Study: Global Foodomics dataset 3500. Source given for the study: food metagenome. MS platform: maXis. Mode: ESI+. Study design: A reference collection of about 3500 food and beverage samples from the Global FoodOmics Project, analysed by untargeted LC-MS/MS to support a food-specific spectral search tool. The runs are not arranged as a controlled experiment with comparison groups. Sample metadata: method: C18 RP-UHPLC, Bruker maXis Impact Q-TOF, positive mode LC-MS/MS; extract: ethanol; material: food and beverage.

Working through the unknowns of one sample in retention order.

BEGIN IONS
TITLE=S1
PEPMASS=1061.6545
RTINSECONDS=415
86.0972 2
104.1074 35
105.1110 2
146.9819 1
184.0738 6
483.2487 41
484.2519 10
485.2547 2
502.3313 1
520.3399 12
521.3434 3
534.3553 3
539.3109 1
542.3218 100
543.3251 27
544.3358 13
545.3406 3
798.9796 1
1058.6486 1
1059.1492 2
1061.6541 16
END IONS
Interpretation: Tentative composition C52H100N2NaO14P2+. Some main peaks are unassigned, so the spectrum may be mixed.

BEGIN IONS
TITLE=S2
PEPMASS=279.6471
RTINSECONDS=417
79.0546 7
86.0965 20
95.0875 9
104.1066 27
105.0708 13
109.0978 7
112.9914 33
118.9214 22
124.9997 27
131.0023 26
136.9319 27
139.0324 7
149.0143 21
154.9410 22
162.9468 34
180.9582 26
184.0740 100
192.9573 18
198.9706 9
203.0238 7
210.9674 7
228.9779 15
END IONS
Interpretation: Reads as inorganic or metal-containing ion. A better scan would help confirm this.

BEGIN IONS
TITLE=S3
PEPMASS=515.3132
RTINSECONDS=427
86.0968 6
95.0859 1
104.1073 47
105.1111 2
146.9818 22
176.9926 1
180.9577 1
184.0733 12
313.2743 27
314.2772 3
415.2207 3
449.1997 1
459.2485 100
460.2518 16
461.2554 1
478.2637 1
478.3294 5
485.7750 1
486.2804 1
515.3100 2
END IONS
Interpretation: Small ions: 104.1073 C5H14NO+, 86.0968 C5H12N+. Possible markers: 104.1073 (choline).

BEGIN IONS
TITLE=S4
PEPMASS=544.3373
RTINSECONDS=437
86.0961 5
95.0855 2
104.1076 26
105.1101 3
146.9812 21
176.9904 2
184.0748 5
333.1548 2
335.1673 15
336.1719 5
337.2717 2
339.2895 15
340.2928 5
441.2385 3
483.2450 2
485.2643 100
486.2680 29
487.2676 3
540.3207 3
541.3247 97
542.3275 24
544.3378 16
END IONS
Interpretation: C26H52NNaO7P+; most likely C26H52NO7P as [M+Na]+. No structure assigned.

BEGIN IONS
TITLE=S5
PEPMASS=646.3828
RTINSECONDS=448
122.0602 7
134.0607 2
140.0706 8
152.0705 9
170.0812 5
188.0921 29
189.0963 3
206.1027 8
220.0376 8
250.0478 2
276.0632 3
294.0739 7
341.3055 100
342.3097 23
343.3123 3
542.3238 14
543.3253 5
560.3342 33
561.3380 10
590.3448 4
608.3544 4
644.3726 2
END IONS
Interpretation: Small ions: 152.0705 C8H10NO2+, 140.0706 C7H10NO2+, 122.0602 C7H8NO+.

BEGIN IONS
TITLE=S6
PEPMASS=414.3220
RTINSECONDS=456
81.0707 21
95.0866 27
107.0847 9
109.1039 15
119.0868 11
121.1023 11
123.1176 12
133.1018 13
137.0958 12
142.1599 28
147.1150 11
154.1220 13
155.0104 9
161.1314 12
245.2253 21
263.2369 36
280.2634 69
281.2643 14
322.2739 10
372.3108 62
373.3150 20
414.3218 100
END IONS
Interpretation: C23H44NO5+; most likely C23H43NO5 as [M+H]+. No structure assigned.
Annotated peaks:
81.0707 C6H9+
95.0866 C7H11+
121.1023 C9H13+
123.1176 C9H15+
133.1018 C10H13+
137.0958 C9H13O+
142.1599 C9H20N+
154.1220 C9H16NO+
263.2369 C18H31O+ (loss of C5H13NO4)
280.2634 C18H34NO+ (loss of C5H10O4)
322.2739 C20H36NO2+ (loss of C3H8O3)
372.3108 C21H42NO4+ (loss of C2H2O)
414.3218 C23H44NO5+ precursor

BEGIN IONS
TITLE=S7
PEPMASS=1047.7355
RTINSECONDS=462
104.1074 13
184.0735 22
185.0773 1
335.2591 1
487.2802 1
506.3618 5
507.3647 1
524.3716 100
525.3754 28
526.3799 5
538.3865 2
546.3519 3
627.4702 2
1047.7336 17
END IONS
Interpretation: Ion formula C52H109N2O14P2+; adduct and structure open. Some main peaks are unassigned, so the spectrum may be mixed.

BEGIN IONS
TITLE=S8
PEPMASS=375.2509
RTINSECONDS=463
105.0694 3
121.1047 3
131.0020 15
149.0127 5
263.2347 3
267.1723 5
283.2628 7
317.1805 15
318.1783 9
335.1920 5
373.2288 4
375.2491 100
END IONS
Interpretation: Ion formula C21H36NaO4+; adduct and structure open. Another ion of the same compound would help confirm this.

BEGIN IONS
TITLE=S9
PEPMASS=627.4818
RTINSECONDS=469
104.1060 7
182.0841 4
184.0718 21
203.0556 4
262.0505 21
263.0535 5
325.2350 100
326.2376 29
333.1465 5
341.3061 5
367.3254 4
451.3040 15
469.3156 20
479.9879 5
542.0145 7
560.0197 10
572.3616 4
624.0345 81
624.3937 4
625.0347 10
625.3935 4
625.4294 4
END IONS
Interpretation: Ion formula C34H68NaO8+; adduct and structure open. Some main peaks are unassigned, so the spectrum may be mixed.

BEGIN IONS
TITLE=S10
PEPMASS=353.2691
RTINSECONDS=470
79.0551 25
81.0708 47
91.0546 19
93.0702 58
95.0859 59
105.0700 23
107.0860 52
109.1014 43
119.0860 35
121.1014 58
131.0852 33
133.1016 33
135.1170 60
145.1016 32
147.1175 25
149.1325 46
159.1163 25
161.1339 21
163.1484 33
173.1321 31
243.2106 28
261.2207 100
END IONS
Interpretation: Ion formula C21H37O4+; adduct and structure open.
Annotated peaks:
79.0551 C6H7+
81.0708 C6H9+
91.0546 C7H7+
93.0702 C7H9+
95.0859 C7H11+
105.0700 C8H9+
107.0860 C8H11+
109.1014 C8H13+
119.0860 C9H11+
121.1014 C9H13+
131.0852 C10H11+
133.1016 C10H13+
135.1170 C10H15+
145.1016 C11H13+
147.1175 C11H15+
149.1325 C11H17+
159.1163 C12H15+ (loss of C9H22O4)
163.1484 C12H19+ (loss of C9H18O4)
173.1321 C13H17+ (loss of C8H20O4)
243.2106 C18H27+ (loss of C3H10O4)

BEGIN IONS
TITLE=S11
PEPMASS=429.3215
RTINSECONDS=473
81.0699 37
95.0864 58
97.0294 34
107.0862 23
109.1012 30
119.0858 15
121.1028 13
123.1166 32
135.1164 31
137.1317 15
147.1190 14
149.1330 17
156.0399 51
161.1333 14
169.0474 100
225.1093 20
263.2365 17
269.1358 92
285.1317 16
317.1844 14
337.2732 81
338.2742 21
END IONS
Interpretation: Tentative composition C24H45O6+.

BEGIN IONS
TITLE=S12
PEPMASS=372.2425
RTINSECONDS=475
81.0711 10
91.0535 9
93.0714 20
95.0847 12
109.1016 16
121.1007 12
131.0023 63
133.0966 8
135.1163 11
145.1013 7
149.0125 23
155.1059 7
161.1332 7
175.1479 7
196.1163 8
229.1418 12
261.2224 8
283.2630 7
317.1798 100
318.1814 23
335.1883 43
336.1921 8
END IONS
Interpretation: Small ions: 161.1332 C12H17+, 145.1013 C11H13+, 109.1016 C8H13+.

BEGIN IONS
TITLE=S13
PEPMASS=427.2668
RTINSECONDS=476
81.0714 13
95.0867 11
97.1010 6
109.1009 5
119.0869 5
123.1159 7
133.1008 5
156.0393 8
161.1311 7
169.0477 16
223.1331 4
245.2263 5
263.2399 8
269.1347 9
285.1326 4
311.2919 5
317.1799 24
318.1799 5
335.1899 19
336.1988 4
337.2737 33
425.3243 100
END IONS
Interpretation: Tentative composition C21H40NaO7+. A better scan would help confirm this. Some main peaks are unassigned, so the spectrum may be mixed.

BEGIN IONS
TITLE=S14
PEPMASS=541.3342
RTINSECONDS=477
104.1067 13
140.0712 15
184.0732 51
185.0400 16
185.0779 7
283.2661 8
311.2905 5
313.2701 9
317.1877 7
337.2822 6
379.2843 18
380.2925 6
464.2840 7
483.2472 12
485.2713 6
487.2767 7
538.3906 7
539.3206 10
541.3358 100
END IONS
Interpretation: Neutral losses: C4H8 to 485.2713. Small ions: 140.0712 C7H10NO2+, 104.1067 C5H14NO+. Possible markers: 104.1067 (choline).

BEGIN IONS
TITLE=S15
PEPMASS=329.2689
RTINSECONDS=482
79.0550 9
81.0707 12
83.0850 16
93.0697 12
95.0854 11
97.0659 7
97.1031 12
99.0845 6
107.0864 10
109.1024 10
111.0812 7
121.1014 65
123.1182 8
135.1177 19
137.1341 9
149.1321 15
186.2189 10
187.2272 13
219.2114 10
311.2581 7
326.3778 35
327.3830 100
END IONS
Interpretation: Ion formula C19H37O4+; adduct and structure open.

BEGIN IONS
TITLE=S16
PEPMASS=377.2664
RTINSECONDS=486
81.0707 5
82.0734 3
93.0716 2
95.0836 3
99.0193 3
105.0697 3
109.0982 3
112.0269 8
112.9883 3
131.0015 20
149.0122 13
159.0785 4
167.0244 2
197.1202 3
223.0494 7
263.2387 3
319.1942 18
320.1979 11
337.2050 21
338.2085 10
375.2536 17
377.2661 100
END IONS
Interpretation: Ion formula C21H38NaO4+; adduct and structure open. Another ion of the same compound would help confirm this.

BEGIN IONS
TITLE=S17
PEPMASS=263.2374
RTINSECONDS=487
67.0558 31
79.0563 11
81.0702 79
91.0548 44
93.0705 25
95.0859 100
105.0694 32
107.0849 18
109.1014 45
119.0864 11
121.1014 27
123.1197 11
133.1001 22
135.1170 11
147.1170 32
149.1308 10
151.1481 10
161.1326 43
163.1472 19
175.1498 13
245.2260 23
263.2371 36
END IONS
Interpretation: Ion formula C18H31O+; adduct and structure open. Likely class: Fatty Acyls.
Annotated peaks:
81.0702 C6H9+ (loss of C12H22O)
91.0548 C7H7+ (loss of C11H24O)
93.0705 C7H9+ (loss of C11H22O)
95.0859 C7H11+ (loss of C11H20O)
105.0694 C8H9+ (loss of C10H22O)
107.0849 C8H11+ (loss of C10H20O)
109.1014 C8H13+ (loss of C10H18O)
119.0864 C9H11+ (loss of C9H20O)
121.1014 C9H13+ (loss of C9H18O)
135.1170 C10H15+ (loss of C8H16O)
147.1170 C11H15+ (loss of C7H16O)
151.1481 C11H19+ (loss of C7H12O)
161.1326 C12H17+ (loss of C6H14O)
245.2260 C18H29+ (loss of H2O)
263.2371 C18H31O+ precursor

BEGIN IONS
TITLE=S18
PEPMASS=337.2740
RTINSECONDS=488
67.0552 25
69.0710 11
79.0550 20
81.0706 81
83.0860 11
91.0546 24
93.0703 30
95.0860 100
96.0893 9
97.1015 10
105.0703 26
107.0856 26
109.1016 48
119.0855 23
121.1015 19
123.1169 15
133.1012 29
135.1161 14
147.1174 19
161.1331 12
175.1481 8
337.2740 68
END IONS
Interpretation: A weak lead: MG 18:2, C21H38O4, [M+H-H2O]+.
Annotated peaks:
67.0552 C5H7+
79.0550 C6H7+
81.0706 C6H9+
83.0860 C6H11+
91.0546 C7H7+
93.0703 C7H9+
95.0860 C7H11+
97.1015 C7H13+
105.0703 C8H9+
107.0856 C8H11+
109.1016 C8H13+
119.0855 C9H11+
121.1015 C9H13+
123.1169 C9H15+
133.1012 C10H13+
135.1161 C10H15+
147.1174 C11H15+ (loss of C10H22O3)
161.1331 C12H17+ (loss of C9H20O3)
175.1481 C13H19+ (loss of C8H18O3)
337.2740 C21H37O3+ precursor

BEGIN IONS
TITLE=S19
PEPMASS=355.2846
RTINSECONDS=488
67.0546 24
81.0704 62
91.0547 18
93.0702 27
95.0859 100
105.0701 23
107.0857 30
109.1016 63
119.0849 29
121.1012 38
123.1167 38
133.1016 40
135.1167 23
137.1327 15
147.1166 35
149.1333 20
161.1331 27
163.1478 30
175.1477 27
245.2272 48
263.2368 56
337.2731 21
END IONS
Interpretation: C21H39O4+; most likely C21H38O4 as [M+H]+. No structure assigned.
Annotated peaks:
67.0546 C5H7+
81.0704 C6H9+
91.0547 C7H7+
93.0702 C7H9+
95.0859 C7H11+
105.0701 C8H9+
107.0857 C8H11+
109.1016 C8H13+
119.0849 C9H11+
121.1012 C9H13+
123.1167 C9H15+
133.1016 C10H13+
135.1167 C10H15+
137.1327 C10H17+
147.1166 C11H15+
149.1333 C11H17+
161.1331 C12H17+ (loss of C9H22O4)
163.1478 C12H19+ (loss of C9H20O4)
175.1477 C13H19+ (loss of C8H20O4)
245.2272 C18H29+ (loss of C3H10O4)
263.2368 C18H31O+ (loss of C3H8O3)

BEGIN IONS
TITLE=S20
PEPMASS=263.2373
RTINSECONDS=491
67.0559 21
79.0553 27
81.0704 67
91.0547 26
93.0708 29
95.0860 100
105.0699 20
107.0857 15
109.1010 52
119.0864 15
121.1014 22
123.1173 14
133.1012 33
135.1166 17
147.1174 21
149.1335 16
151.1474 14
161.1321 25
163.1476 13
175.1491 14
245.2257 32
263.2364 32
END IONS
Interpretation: Ion formula C18H31O+; adduct and structure open.
Annotated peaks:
79.0553 C6H7+ (loss of C12H24O)
81.0704 C6H9+ (loss of C12H22O)
91.0547 C7H7+ (loss of C11H24O)
93.0708 C7H9+ (loss of C11H22O)
95.0860 C7H11+ (loss of C11H20O)
105.0699 C8H9+ (loss of C10H22O)
107.0857 C8H11+ (loss of C10H20O)
109.1010 C8H13+ (loss of C10H18O)
119.0864 C9H11+ (loss of C9H20O)
121.1014 C9H13+ (loss of C9H18O)
123.1173 C9H15+ (loss of C9H16O)
133.1012 C10H13+ (loss of C8H18O)
135.1166 C10H15+ (loss of C8H16O)
147.1174 C11H15+ (loss of C7H16O)
149.1335 C11H17+ (loss of C7H14O)
161.1321 C12H17+ (loss of C6H14O)
163.1476 C12H19+ (loss of C6H12O)
175.1491 C13H19+ (loss of C5H12O)
263.2364 C18H31O+ precursor

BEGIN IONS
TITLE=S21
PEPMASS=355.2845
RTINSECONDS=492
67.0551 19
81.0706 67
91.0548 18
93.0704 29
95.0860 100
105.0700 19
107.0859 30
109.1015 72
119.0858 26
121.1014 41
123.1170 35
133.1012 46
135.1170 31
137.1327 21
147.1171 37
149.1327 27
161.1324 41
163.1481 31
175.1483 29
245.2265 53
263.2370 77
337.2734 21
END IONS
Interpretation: C21H39O4+; most likely C21H38O4 as [M+H]+. No structure assigned.
Annotated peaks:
67.0551 C5H7+
81.0706 C6H9+
91.0548 C7H7+
93.0704 C7H9+
95.0860 C7H11+
105.0700 C8H9+
107.0859 C8H11+
109.1015 C8H13+
119.0858 C9H11+
121.1014 C9H13+
123.1170 C9H15+
133.1012 C10H13+
135.1170 C10H15+
137.1327 C10H17+
147.1171 C11H15+
149.1327 C11H17+
161.1324 C12H17+ (loss of C9H22O4)
163.1481 C12H19+ (loss of C9H20O4)
175.1483 C13H19+ (loss of C8H20O4)
245.2265 C18H29+ (loss of C3H10O4)
263.2370 C18H31O+ (loss of C3H8O3)
337.2734 C21H37O3+ (loss of H2O)

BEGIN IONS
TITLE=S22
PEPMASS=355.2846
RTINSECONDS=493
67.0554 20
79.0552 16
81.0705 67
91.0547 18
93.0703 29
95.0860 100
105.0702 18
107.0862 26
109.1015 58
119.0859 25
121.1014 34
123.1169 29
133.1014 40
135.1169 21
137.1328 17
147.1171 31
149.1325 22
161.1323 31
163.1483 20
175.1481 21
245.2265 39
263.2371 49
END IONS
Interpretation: C21H39O4+; most likely C21H38O4 as [M+H]+. No structure assigned.
Annotated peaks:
79.0552 C6H7+
81.0705 C6H9+
91.0547 C7H7+
93.0703 C7H9+
95.0860 C7H11+
105.0702 C8H9+
107.0862 C8H11+
109.1015 C8H13+
119.0859 C9H11+
121.1014 C9H13+
123.1169 C9H15+
133.1014 C10H13+
135.1169 C10H15+
137.1328 C10H17+
147.1171 C11H15+
149.1325 C11H17+
161.1323 C12H17+ (loss of C9H22O4)
163.1483 C12H19+ (loss of C9H20O4)
175.1481 C13H19+ (loss of C8H20O4)
245.2265 C18H29+ (loss of C3H10O4)
263.2371 C18H31O+ (loss of C3H8O3)
